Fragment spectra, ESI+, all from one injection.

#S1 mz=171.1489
Intense, >25% at m/z 171.1488 [C9H19N2O+ precursor]; 89.0706 [C3H9N2O+ (loss of C6H10)].
Moderate, 5-25% at m/z 113.0230; 83.0851 [C6H11+ (loss of C3H8N2O)]; 72.0441 [C3H6NO+ (loss of C6H13N)].
Faint, <5% at m/z 156.0933; 143.0853; 128.0616; 85.0280.
Annotation: Likely formula C9H18N2O ([M+H]+, ion C9H19N2O+). Estimated probability 0.87. Elutes at 480 s.
Chance of each structure for C9H18N2O [M+H]+: 0.27 3-Cyclohexyl-1,1-dimethylurea, CN(C)C(=O)NC1CCCCC1; 0.73 something else

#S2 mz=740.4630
Intense, >25% at m/z 133.0856 [C6H13O3+]; 89.0594 [C4H9O2+].
Moderate, 5-25% at m/z 177.1108 [C8H17O4+]; 107.0701 [C4H11O3+]; 87.0438 [C4H7O2+].
Faint, <5% at m/z 389.7237; 131.0693 [C6H11O3+]; 117.0899; 73.0639.
Annotation: Likely HO-PEG16-OH, OCCOCCOCCOCCOCCOCCOCCOCCOCCOCCOCCOCCOCCOCCOCCOCCO (C32H66O17, [M+NH4]+). Likely class: Organooxygen compounds. Estimated probability 0.83. Elutes at 480 s.
Chance of each structure for C32H66O17 [M+NH4]+: 0.83 HO-PEG16-OH, OCCOCCOCCOCCOCCOCCOCCOCCOCCOCCOCCOCCOCCOCCOCCOCCO; 0.17 something else

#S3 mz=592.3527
Intense, >25% at m/z 117.0544 [C5H9O3+]; 89.0594 [C4H9O2+].
Moderate, 5-25% at m/z 161.0804 [C7H13O4+]; 140.1069; 133.0856 [C6H13O3+]; 103.0389 [C4H7O3+]; 87.0437 [C4H7O2+]; 59.0488 [C3H7O+].
Faint, <5% at m/z 166.1233; 103.0752.
Annotation: Likely COC(=O)COCCOCCOCCOCCOCCOCCOCCOCCOCCOCCOCCO (C25H50O14, [M+NH4]+). Estimated probability 0.72. Elutes at 486 s.
Chance of each structure for C25H50O14 [M+NH4]+: 0.72 COC(=O)COCCOCCOCCOCCOCCOCCOCCOCCOCCOCCOCCO; 0.28 something else

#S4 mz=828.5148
Intense, >25% at m/z 133.0855 [C6H13O3+]; 89.0593 [C4H9O2+].
Moderate, 5-25% at m/z 177.1116 [C8H17O4+]; 107.0691 [C4H11O3+]; 87.0436 [C4H7O2+].
Annotation: [M+NH4]+ of C36H74O19; best candidate, uncertain: OCCOCCOCCOCCOCCOCCOCCOCCOCCOCCOCCOCCOCCOCCOCCOCCOCCOCCO. Likely class: Organooxygen compounds. Estimated probability 0.70. Elutes at 491 s.
Chance of each structure for C36H74O19 [M+NH4]+: 0.70 OCCOCCOCCOCCOCCOCCOCCOCCOCCOCCOCCOCCOCCOCCOCCOCCOCCOCCO; 0.30 something else

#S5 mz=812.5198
Intense, >25% at m/z 133.0855 [C6H13O3+]; 89.0593 [C4H9O2+].
Moderate, 5-25% at m/z 131.0694 [C6H11O3+]; 87.0436 [C4H7O2+].
Faint, <5% at m/z 177.1113 [C8H17O4+].
Annotation: Likely formula C36H74O18 ([M+NH4]+, ion C36H78NO18+). Likely class: Organooxygen compounds. A better scan would help confirm this. Estimated probability 0.85. Elutes at 495 s.
Chance of each structure for C36H74O18 [M+NH4]+: 0.29 CCC(COCCOCCOCCOCCOCCO)(COCCOCCOCCOCCOCCO)COCCOCCOCCOCCOCCO; 0.04 CCC(COCCOCCOCCOCCO)(COCCOCCOCCOCCO)COCCOCCOCCOCCOCCOCCOCCO (in silico); 0.03 CCC(CO)(COCCOCCOCCOCCOCCOCCOCCO)COCCOCCOCCOCCOCCOCCOCCOCCO (in silico); 0.64 something else

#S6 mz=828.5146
Intense, >25% at m/z 133.0857 [C6H13O3+]; 89.0594 [C4H9O2+]; 87.0437 [C4H7O2+].
Moderate, 5-25% at m/z 177.1113 [C8H17O4+].
Faint, <5% at m/z 107.0697 [C4H11O3+].
Annotation: [M+NH4]+ of C36H74O19; best candidate, uncertain: OCCOCCOCCOCCOCCOCCOCCOCCOCCOCCOCCOCCOCCOCCOCCOCCOCCOCCO. Likely class: Organooxygen compounds. Estimated probability 0.70. Elutes at 500 s.
Chance of each structure for C36H74O19 [M+NH4]+: 0.70 OCCOCCOCCOCCOCCOCCOCCOCCOCCOCCOCCOCCOCCOCCOCCOCCOCCOCCO; 0.30 something else

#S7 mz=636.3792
Intense, >25% at m/z 117.0545 [C5H9O3+]; 89.0595 [C4H9O2+].
Moderate, 5-25% at m/z 161.0808 [C7H13O4+]; 133.0858 [C6H13O3+]; 87.0438 [C4H7O2+]; 59.0489 [C3H7O+].
Faint, <5% at m/z 103.0385.
Annotation: Likely COC(=O)COCCOCCOCCOCCOCCOCCOCCOCCOCCOCCOCCOCCO (C27H54O15, [M+NH4]+). Likely class: Carboxylic acids and derivatives. Estimated probability 0.74. Elutes at 503 s.
Chance of each structure for C27H54O15 [M+NH4]+: 0.74 COC(=O)COCCOCCOCCOCCOCCOCCOCCOCCOCCOCCOCCOCCO; 0.06 O=C(O)CCOCCOCCOCCOCCOCCOCCOCCOCCOCCOCCOCCOCCO; 0.20 something else

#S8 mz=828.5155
Intense, >25% at m/z 133.0856 [C6H13O3+]; 89.0593 [C4H9O2+]; 87.0437 [C4H7O2+].
Moderate, 5-25% at m/z 131.0689; 107.0697 [C4H11O3+].
Faint, <5% at m/z 177.1110 [C8H17O4+].
Annotation: Likely OCCOCCOCCOCCOCCOCCOCCOCCOCCOCCOCCOCCOCCOCCOCCOCCOCCOCCO (C36H74O19, [M+NH4]+). Estimated probability 0.70. Elutes at 505 s.
Chance of each structure for C36H74O19 [M+NH4]+: 0.70 OCCOCCOCCOCCOCCOCCOCCOCCOCCOCCOCCOCCOCCOCCOCCOCCOCCOCCO; 0.30 something else

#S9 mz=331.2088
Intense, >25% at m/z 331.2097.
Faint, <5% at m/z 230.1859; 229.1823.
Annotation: Ion formula C15H32NaO6+; adduct and structure open. This ion alone may not settle the call. Elutes at 515 s.

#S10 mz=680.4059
Intense, >25% at m/z 117.0543 [C5H9O3+]; 89.0594 [C4H9O2+].
Moderate, 5-25% at m/z 133.0857 [C6H13O3+]; 87.0436 [C4H7O2+]; 59.0488 [C3H7O+].
Faint, <5% at m/z 161.0807 [C7H13O4+]; 118.0570.
Annotation: [M+NH4]+ of C29H58O16; best candidate, uncertain: COC(=O)COCCOCCOCCOCCOCCOCCOCCOCCOCCOCCOCCOCCOCCO. Likely class: Carboxylic acids and derivatives. Estimated probability 0.68. Elutes at 519 s.
Chance of each structure for C29H58O16 [M+NH4]+: 0.68 COC(=O)COCCOCCOCCOCCOCCOCCOCCOCCOCCOCCOCCOCCOCCO; 0.03 O=C(O)CCOCCOCCOCCOCCOCCOCCOCCOCCOCCOCCOCCOCCOCCO; 0.29 something else

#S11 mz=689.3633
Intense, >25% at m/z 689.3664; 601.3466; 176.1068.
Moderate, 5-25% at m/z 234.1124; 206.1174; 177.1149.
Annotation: Candidate ion formulas, none certain: C36H53N2O11+, score 0.24. Elutes at 530 s.

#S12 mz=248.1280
Intense, >25% at m/z 149.0233 [C8H5O3+ (loss of C6H13N)]; 148.0393 [C8H6NO2+].
Moderate, 5-25% at m/z 230.1175 [C14H16NO2+ (loss of H2O)]; 100.1119 [C6H14N+]; 83.0853 [C6H11+].
Faint, <5% at m/z 248.1284 [C14H18NO3+ precursor]; 130.0286.
Annotation: Likely 2-(cyclohexylcarbamoyl)benzoic acid, O=C(O)c1ccccc1C(=O)NC1CCCCC1 (C14H17NO3, [M+H]+). Estimated probability 0.76. Elutes at 535 s.
Chance of each structure for C14H17NO3 [M+H]+: 0.76 2-(cyclohexylcarbamoyl)benzoic acid, O=C(O)c1ccccc1C(=O)NC1CCCCC1; 0.24 something else

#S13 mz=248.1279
Intense, >25% at m/z 149.0231 [C8H5O3+ (loss of C6H13N)]; 148.0392 [C8H6NO2+].
Moderate, 5-25% at m/z 230.1172 [C14H16NO2+ (loss of H2O)]; 100.1118 [C6H14N+]; 83.0852 [C6H11+].
Faint, <5% at m/z 248.1277 [C14H18NO3+ precursor]; 130.0286.
Annotation: Likely 2-(cyclohexylcarbamoyl)benzoic acid, O=C(O)c1ccccc1C(=O)NC1CCCCC1 (C14H17NO3, [M+H]+). Likely class: Benzene and substituted derivatives. Estimated probability 0.76. Elutes at 537 s.
Chance of each structure for C14H17NO3 [M+H]+: 0.76 2-(cyclohexylcarbamoyl)benzoic acid, O=C(O)c1ccccc1C(=O)NC1CCCCC1; 0.24 something else

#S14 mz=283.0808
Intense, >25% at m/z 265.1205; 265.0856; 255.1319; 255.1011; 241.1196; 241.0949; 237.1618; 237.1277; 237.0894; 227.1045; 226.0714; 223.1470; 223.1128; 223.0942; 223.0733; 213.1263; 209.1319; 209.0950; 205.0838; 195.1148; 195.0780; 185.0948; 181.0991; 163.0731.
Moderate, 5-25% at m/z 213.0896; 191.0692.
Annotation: Ion formula C13H15O7+; adduct and structure open. A better scan would help confirm this. Elutes at 539 s.

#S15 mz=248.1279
Intense, >25% at m/z 149.0231 [C8H5O3+ (loss of C6H13N)]; 148.0392 [C8H6NO2+].
Moderate, 5-25% at m/z 230.1173 [C14H16NO2+ (loss of H2O)]; 100.1118 [C6H14N+]; 83.0852 [C6H11+].
Faint, <5% at m/z 248.1281 [C14H18NO3+ precursor]; 130.0284; 114.0911.
Annotation: Likely 2-(cyclohexylcarbamoyl)benzoic acid, O=C(O)c1ccccc1C(=O)NC1CCCCC1 (C14H17NO3, [M+H]+). Likely class: Benzene and substituted derivatives. Estimated probability 0.76. Elutes at 544 s.
Chance of each structure for C14H17NO3 [M+H]+: 0.76 2-(cyclohexylcarbamoyl)benzoic acid, O=C(O)c1ccccc1C(=O)NC1CCCCC1; 0.24 something else

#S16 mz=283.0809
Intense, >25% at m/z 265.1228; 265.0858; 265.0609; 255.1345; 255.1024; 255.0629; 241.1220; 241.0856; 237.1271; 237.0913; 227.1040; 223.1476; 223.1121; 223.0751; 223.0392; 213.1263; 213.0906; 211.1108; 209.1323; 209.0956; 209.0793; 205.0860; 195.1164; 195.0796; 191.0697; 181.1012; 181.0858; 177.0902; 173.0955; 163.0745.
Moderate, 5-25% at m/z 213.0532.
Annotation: Ion formula C13H15O7+; adduct and structure open. A better scan would help confirm this. Elutes at 546 s.

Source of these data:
Source given for the study: environmental samples
Mass spectrometer: Q Exactive
Preparation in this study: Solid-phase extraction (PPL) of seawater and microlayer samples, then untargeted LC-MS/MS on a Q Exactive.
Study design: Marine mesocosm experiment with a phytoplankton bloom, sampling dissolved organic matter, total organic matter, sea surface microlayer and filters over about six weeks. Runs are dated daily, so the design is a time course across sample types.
Run details: extract: solid-phase extraction (PPL); material: dissolved organic matter; setting: seaspray mesocosm
Dataset: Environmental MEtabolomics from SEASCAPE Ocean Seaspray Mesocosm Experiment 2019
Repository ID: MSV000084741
